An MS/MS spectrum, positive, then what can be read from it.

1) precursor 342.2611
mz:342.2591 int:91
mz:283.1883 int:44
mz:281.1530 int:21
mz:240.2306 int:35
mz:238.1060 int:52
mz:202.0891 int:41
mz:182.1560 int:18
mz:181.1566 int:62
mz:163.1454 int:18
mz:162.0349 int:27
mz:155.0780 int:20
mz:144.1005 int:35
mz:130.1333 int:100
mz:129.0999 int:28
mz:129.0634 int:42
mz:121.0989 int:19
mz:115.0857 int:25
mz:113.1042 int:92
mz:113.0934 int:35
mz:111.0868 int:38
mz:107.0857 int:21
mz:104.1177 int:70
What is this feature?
Mass differences fit C3H9N to 283.1883. Ion formula probably C19H36NO4+. Elutes at 223 s. Energy setting: 25.

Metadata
Source: Homo sapiens
MS platform: Agilent 6550 QTOF
Clinical group: unexplained infertility
Material: follicular fluid
Method: HILIC positive mode
Sample: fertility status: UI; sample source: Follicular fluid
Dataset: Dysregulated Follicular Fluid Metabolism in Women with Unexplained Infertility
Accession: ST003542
